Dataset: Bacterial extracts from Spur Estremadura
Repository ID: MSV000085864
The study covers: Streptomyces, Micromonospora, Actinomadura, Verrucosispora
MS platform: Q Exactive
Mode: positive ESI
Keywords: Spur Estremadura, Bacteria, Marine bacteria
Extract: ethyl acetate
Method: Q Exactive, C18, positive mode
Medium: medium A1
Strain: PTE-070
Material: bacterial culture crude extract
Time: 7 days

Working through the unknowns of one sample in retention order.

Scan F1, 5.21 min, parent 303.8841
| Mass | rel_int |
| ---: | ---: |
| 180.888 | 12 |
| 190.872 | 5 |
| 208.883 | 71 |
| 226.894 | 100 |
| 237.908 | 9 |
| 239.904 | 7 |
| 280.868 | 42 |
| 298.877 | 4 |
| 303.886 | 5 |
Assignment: Reads as inorganic or metal-containing ion. (p = 0.80)

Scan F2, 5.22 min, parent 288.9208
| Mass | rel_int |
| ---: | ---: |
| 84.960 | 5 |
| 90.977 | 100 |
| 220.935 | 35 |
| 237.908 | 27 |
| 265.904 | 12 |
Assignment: Reads as inorganic or metal-containing ion. (p = 0.80)

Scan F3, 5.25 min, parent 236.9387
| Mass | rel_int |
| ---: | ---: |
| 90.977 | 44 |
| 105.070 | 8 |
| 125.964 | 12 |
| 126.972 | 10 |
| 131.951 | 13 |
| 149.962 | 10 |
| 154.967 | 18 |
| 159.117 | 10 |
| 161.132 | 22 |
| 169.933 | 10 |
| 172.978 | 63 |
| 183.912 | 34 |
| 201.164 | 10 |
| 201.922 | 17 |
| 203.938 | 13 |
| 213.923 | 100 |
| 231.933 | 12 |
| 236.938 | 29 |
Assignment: Reads as inorganic or metal-containing ion. (p = 0.80)

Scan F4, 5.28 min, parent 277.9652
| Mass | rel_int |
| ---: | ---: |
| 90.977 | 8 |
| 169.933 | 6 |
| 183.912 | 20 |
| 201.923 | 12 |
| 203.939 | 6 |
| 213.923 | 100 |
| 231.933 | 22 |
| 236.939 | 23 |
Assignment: Reads as inorganic or metal-containing ion. (p = 0.80)

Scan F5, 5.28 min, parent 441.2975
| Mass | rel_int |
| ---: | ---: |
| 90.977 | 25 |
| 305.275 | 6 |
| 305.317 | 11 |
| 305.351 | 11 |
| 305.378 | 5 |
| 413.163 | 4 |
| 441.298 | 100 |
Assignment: Best ion formula, uncertain: C26H42NaO4+. A better scan would help confirm this.

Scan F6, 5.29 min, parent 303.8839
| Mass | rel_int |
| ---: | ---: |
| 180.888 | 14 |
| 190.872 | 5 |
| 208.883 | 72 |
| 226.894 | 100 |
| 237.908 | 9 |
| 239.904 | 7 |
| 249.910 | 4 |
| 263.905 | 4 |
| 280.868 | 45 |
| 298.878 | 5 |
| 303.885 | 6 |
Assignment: Reads as inorganic or metal-containing ion. (p = 0.80)

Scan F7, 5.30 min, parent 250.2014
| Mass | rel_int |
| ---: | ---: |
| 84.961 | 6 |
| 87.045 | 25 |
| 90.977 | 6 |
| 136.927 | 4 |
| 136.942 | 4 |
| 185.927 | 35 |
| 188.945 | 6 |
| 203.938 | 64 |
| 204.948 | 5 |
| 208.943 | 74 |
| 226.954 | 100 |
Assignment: Reads as inorganic or metal-containing ion. (p = 0.80)

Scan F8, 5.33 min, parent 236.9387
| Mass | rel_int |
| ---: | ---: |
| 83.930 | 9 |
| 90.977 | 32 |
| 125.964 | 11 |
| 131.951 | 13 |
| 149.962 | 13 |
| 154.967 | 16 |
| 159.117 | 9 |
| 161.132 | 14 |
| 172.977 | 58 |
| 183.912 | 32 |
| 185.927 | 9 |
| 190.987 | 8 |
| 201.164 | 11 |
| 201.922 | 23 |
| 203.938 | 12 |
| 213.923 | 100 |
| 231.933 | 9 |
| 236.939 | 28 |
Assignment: Reads as inorganic or metal-containing ion. (p = 0.80)

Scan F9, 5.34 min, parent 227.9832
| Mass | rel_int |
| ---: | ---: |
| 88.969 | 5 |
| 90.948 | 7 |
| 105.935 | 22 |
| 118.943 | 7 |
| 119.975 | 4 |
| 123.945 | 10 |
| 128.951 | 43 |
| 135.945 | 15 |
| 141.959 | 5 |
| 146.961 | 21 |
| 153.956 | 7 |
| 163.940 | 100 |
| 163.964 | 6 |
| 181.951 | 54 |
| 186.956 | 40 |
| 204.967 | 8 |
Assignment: Reads as inorganic or metal-containing ion. (p = 0.80)

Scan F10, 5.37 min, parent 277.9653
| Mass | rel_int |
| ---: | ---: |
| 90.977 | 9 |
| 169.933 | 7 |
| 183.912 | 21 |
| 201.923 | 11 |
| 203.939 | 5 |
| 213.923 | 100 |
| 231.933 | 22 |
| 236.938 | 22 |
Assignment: Reads as inorganic or metal-containing ion. (p = 0.80)

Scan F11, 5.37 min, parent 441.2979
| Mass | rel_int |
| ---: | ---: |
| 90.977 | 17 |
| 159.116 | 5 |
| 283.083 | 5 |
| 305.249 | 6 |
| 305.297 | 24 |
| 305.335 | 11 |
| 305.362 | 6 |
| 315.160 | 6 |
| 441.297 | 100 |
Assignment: Best ion formula, uncertain: C26H42NaO4+. A better scan would help confirm this.

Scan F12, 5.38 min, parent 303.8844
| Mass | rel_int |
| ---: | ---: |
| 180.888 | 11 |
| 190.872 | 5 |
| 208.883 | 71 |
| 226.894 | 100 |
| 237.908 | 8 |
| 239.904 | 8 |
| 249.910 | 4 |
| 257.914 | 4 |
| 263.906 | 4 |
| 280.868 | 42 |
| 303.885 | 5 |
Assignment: Reads as inorganic or metal-containing ion. (p = 0.80)

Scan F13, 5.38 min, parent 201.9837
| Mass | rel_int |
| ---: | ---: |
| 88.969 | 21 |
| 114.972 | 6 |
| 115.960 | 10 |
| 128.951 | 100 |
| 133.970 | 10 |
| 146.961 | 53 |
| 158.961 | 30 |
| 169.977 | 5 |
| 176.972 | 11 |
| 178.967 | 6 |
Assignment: Reads as inorganic or metal-containing ion. (p = 0.80)

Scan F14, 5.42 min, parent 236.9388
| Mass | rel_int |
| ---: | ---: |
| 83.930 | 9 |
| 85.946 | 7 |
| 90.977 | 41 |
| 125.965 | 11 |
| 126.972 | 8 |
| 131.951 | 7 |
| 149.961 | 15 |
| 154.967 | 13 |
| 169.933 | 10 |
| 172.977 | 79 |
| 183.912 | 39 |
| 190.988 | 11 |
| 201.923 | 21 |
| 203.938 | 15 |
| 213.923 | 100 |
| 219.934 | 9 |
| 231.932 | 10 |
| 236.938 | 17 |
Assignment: Reads as inorganic or metal-containing ion. (p = 0.80)

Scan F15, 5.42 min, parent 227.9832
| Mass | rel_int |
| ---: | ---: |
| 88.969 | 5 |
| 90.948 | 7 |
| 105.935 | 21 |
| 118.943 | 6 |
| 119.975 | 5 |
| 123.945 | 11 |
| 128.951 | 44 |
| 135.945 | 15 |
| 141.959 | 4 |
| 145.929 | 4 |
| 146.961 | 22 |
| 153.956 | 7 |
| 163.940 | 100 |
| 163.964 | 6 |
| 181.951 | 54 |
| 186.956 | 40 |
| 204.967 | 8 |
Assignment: Reads as inorganic or metal-containing ion. (p = 0.80)
